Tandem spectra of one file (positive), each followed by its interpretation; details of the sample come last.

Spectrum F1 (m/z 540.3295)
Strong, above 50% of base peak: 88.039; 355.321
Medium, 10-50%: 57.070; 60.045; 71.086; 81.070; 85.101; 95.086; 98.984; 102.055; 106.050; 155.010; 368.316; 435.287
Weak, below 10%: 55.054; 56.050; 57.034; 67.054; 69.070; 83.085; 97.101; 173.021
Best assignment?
A weak lead: LPS 19:0, C25H50NO9P, [M+H]+. Eluted at 3.2 min.
Assigned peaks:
55.054 C4H7+
56.050 C3H6N+
57.034 C3H5O+
57.070 C4H9+
60.045 C2H6NO+
67.054 C5H7+
69.070 C5H9+
71.086 C5H11+
81.070 C6H9+
83.085 C6H11+
85.101 C6H13+
88.039 C3H6NO2+
95.086 C7H11+
97.101 C7H13+
98.984 H4O4P+
102.055 C4H8NO2+
106.050 C3H8NO3+
155.010 C3H8O5P+
173.021 C3H10O6P+
355.321 C22H43O3+
368.316 C22H42NO3+
435.287 C22H44O6P+

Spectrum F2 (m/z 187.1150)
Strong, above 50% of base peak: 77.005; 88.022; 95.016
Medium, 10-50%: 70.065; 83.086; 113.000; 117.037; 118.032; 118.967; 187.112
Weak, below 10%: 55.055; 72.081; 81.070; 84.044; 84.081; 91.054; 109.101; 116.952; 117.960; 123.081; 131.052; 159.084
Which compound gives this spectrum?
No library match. Formula: undetermined. Small ions: 109.101 C8H13+, 83.086 C6H11+, 81.070 C6H9+, 55.055 C4H7+. Eluted at 3.2 min.

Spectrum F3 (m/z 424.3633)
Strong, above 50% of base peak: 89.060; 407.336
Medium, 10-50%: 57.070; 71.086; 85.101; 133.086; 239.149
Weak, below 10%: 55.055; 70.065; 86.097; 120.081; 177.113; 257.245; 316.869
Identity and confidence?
[M+NH4]+ of C22H46O6; probably Laureth-5, CCCCCCCCCCCCOCCOCCOCCOCCOCCO or a near isomer. Eluted at 3.2 min.
Assigned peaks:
55.055 C4H7+
57.070 C4H9+
71.086 C5H11+
85.101 C6H13+
239.149 C10H23O6+
407.336 C22H47O6+ (loss of NH3)
Candidates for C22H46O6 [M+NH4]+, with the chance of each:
Laureth-5, CCCCCCCCCCCCOCCOCCOCCOCCOCCO: 0.75
other: 0.25

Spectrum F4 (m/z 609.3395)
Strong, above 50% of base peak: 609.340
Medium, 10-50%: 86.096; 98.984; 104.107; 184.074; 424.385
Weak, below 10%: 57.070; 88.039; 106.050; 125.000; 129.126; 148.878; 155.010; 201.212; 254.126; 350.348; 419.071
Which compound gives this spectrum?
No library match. Formula: undetermined. Small ions: 106.050 C3H8NO3+, 104.107 C5H14NO+, 88.039 C3H6NO2+, 86.096 C5H12N+, 57.070 C4H9+. Often a marker: 104.107 (choline); isomers are possible. Eluted at 3.2 min.

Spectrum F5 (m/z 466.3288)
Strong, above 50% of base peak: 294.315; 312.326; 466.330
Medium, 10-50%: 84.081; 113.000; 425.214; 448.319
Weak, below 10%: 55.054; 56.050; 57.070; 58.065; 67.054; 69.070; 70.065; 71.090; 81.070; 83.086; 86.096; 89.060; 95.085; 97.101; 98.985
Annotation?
A weak lead: LPE O-18:1, C23H48NO6P, [M+H]+. Eluted at 3.2 min.
Assigned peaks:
55.054 C4H7+
56.050 C3H6N+
57.070 C4H9+
58.065 C3H8N+
69.070 C5H9+
70.065 C4H8N+
83.086 C6H11+
84.081 C5H10N+
86.096 C5H12N+
95.085 C7H11+
98.985 H4O4P+
113.000 CH6O4P+
294.315 C20H40N+
312.326 C20H42NO+
448.319 C23H47NO5P+ (loss of H2O)
466.330 C23H49NO6P+ (precursor)

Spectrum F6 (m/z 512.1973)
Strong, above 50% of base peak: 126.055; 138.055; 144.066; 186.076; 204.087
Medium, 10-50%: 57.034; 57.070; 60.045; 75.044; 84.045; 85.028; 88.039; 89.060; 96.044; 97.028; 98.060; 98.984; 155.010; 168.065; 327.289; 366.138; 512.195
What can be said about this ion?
[M+H-H2O]+ of C20H35NO15; a weak lead is globo-H, CC(=O)NC1C(O)OC(CO)C(O)C1OC1OC(CO)C(O)C(O)C1OC1OC(C)C(O)C(O)C1O or something close to it. Eluted at 3.3 min.
Assigned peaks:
57.034 C3H5O+
57.070 C4H9+
60.045 C2H6NO+
75.044 C3H7O2+
84.045 C4H6NO+
85.028 C4H5O2+
88.039 C3H6NO2+
89.060 C4H9O2+
96.044 C5H6NO+
97.028 C5H5O2+
98.060 C5H8NO+
126.055 C6H8NO2+
138.055 C7H8NO2+
144.066 C6H10NO3+
168.065 C8H10NO3+
186.076 C8H12NO4+
204.087 C8H14NO5+
512.195 C20H34NO14+ (precursor)
Candidates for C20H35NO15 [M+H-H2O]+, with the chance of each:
Glycan Le-X Trisaccharide, CC(=O)NC1C(O)OC(CO)C(OC2OC(CO)C(O)C(O)C2O)C1OC1OC(C)C(O)C(O)C1O: 0.12
globo-H, CC(=O)NC1C(O)OC(CO)C(O)C1OC1OC(CO)C(O)C(O)C1OC1OC(C)C(O)C(O)C1O: 0.06
Glycan Le-A Trisaccharide, CC(=O)NC1C(O)OC(CO)C(OC2OC(C)C(O)C(O)C2O)C1OC1OC(CO)C(O)C(O)C1O: 0.03
Glycan A-Trisaccharide, CC(=O)NC1C(OC2C(O)C(CO)OC(O)C2OC2OC(C)C(O)C(O)C2O)OC(CO)C(O)C1O: 0.03
other: 0.76

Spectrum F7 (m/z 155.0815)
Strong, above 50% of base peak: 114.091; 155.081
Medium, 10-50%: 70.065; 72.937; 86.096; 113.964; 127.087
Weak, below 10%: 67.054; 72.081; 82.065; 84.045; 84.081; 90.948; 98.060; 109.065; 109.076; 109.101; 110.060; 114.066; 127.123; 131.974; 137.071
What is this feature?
The ion is C7H11N2O2+. Some main peaks are unassigned, so the spectrum may be mixed. Eluted at 3.3 min.

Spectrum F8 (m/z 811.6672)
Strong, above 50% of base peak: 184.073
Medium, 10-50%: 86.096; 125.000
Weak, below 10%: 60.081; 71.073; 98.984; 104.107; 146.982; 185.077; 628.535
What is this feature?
Probably SM 42:3;O2, C47H91N2O6P, as [M+H]+. Eluted at 3.4 min.
Assigned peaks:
60.081 C3H10N+
86.096 C5H12N+
125.000 C2H6O4P+
184.073 C5H15NO4P+

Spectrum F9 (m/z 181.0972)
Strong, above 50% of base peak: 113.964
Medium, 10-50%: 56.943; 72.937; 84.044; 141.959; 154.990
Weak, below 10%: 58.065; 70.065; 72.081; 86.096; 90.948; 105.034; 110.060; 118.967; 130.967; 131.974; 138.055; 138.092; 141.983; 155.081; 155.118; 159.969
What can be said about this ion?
Tentative composition C9H13N2O2+. This spectrum alone may not be enough to confirm it. Some main peaks are unassigned, so the spectrum may be mixed. Eluted at 3.4 min.

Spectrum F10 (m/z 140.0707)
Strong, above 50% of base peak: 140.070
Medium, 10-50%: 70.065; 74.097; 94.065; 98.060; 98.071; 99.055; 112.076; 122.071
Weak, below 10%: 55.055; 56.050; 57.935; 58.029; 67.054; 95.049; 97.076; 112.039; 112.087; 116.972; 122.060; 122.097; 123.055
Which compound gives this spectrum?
Tentative composition C7H10NO2+. Eluted at 3.5 min.

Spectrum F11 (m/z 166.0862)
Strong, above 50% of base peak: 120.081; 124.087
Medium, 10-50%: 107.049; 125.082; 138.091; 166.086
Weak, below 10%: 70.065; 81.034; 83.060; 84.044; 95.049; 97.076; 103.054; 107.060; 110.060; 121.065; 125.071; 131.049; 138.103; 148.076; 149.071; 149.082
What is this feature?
Likely Phenylalanine, NC(Cc1ccccc1)C(=O)O (C9H11NO2, [M+H]+). Class: Carboxylic acids and derivatives. Eluted at 3.6 min.
Assigned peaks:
81.034 C5H5O+ (loss of C4H7NO)
84.044 C4H6NO+ (loss of C5H6O)
95.049 C6H7O+ (loss of C3H5NO)
103.054 C8H7+ (loss of CH5NO2)
107.049 C7H7O+ (loss of C2H5NO)
120.081 C8H10N+ phenylalanine immonium
121.065 C8H9O+ (loss of CH3NO)
138.091 C8H12NO+ (loss of CO)
148.076 C9H10NO+ (loss of H2O)
166.086 C9H12NO2+ (precursor)
Candidates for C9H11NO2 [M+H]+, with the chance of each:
Phenylalanine, NC(Cc1ccccc1)C(=O)O: 0.86
other: 0.14

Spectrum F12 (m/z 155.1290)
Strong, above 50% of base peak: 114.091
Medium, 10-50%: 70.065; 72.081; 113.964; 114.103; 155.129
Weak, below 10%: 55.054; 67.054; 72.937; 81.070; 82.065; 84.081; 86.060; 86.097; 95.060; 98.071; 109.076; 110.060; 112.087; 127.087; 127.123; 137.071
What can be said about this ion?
The ion is C7H15N4+. A better scan would help confirm this. Eluted at 3.7 min.

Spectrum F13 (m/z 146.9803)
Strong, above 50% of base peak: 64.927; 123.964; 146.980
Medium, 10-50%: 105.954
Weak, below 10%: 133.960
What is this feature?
Reads as inorganic or metal-containing ion. Eluted at 3.7 min.

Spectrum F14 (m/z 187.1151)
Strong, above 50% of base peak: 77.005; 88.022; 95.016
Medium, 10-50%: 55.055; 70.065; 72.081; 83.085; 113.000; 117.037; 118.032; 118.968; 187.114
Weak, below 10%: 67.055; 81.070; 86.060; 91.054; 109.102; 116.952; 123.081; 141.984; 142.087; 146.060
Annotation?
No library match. Formula: undetermined. Small ions: 83.085 C6H11+, 55.055 C4H7+. Eluted at 3.8 min.

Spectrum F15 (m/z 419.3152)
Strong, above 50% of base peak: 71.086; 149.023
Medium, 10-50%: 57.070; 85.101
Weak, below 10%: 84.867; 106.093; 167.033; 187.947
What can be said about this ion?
C26H43O4+; most likely C26H42O4 as [M+H]+. No structure assigned. Class: Benzene and substituted derivatives. Eluted at 3.8 min.
Assigned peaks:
57.070 C4H9+
71.086 C5H11+
85.101 C6H13+
149.023 C8H5O3+
Candidates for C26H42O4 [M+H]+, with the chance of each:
Diisononyl phthalate, CC(C)CCCCCCOC(=O)c1ccccc1C(=O)OCCCCCCC(C)C: 0.30
Bis(3,5,5-trimethylhexyl) phthalate, CC(CCOC(=O)c1ccccc1C(=O)OCCC(C)CC(C)(C)C)CC(C)(C)C: 0.05
bis(2,4-dimethylheptyl) benzene-1,2-dicarboxylate, CCCC(C)CC(C)COC(=O)c1ccccc1C(=O)OCC(C)CC(C)CCC: 0.03
other: 0.62

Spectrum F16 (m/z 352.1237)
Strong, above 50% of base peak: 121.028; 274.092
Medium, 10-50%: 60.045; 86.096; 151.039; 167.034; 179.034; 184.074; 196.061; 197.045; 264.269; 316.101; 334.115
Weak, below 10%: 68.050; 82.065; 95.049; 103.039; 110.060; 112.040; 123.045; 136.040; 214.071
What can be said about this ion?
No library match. Formula: undetermined. Small ions: 123.045 C7H7O2+, 112.040 C5H6NO2+, 110.060 C6H8NO+, 103.039 C4H7O3+, 95.049 C6H7O+, 86.096 C5H12N+, 82.065 C5H8N+, 68.050 C4H6N+, 60.045 C2H6NO+. Eluted at 3.8 min.

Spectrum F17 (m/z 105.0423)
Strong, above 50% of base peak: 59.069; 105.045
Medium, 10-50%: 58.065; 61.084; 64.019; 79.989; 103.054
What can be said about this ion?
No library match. Formula: undetermined. Eluted at 3.9 min.

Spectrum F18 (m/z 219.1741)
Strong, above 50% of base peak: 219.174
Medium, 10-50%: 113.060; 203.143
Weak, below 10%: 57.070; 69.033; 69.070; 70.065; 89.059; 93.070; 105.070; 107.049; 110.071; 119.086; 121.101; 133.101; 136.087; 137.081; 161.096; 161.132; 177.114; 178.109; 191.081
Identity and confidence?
The ion is C15H23O+. Eluted at 3.9 min.
Assigned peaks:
57.070 C4H9+
69.033 C4H5O+
93.070 C7H9+
119.086 C9H11+
121.101 C9H13+ (loss of C6H10O)
133.101 C10H13+ (loss of C5H10O)
161.096 C11H13O+ (loss of C4H10)
161.132 C12H17+ (loss of C3H6O)
203.143 C14H19O+ (loss of CH4)
219.174 C15H23O+ (precursor)

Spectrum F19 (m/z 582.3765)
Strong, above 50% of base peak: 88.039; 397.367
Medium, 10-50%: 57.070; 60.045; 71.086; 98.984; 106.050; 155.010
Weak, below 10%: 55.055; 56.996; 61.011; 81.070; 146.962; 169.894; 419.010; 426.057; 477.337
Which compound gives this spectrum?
A weak lead: LPS 22:0, C28H56NO9P, [M+H]+. Eluted at 3.9 min.
Assigned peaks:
55.055 C4H7+
56.996 C2HO2+
57.070 C4H9+
60.045 C2H6NO+
71.086 C5H11+
81.070 C6H9+
88.039 C3H6NO2+
98.984 H4O4P+
106.050 C3H8NO3+
155.010 C3H8O5P+
397.367 C25H49O3+

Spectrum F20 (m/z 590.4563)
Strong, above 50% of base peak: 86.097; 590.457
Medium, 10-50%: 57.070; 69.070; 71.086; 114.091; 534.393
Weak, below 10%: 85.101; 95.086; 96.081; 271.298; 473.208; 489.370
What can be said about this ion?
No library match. Candidate ion formulas, none certain: C39H60NO3+ 0.80. If C39H60NO3+: fragments: 534.393 C35H52NO3+, 114.091 C6H12NO+, 86.097 C5H12N+, 85.101 C6H13+, 71.086 C5H11+, 69.070 C5H9+, 57.070 C4H9+. Losses from the precursor: C4H8 to 534.393. Eluted at 4.0 min.

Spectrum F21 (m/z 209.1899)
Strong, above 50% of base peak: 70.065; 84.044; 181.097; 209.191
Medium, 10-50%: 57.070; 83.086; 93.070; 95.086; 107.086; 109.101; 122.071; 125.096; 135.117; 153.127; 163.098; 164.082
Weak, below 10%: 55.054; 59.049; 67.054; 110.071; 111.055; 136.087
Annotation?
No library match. Formula: undetermined. Losses from the precursor: C4H8 to 153.127. Small ions: 153.127 C10H17O+, 135.117 C10H15+, 125.096 C8H13O+, 109.101 C8H13+, 107.086 C8H11+, 95.086 C7H11+, 93.070 C7H9+, 83.086 C6H11+, 67.054 C5H7+, 59.049 C3H7O+, 57.070 C4H9+, 55.054 C4H7+. Eluted at 4.1 min.

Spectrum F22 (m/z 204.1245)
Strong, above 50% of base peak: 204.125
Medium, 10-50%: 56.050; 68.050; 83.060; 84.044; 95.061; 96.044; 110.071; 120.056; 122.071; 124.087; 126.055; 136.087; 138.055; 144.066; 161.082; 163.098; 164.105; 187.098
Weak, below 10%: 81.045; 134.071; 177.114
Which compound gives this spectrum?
Tentative composition C10H14N5+. A better scan would help confirm this. Eluted at 4.4 min.
Assigned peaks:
56.050 C3H6N+
68.050 C4H6N+
81.045 C4H5N2+
83.060 C4H7N2+
95.061 C5H7N2+
110.071 C5H8N3+ (loss of C5H6N2)
120.056 C6H6N3+ (loss of C4H8N2)
122.071 C6H8N3+ (loss of C4H6N2)
124.087 C6H10N3+ (loss of C4H4N2)
134.071 C7H8N3+ (loss of C3H6N2)
136.087 C7H10N3+ (loss of C3H4N2)
161.082 C8H9N4+ (loss of C2H5N)
163.098 C8H11N4+ (loss of C2H3N)
164.105 C8H12N4+•
187.098 C10H11N4+ (loss of NH3)
204.125 C10H14N5+ (precursor)

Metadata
Acquired on: Q Exactive
Method: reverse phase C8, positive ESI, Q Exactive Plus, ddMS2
Run type: blank
Study: Mice GIMap Large-Intestine Positive
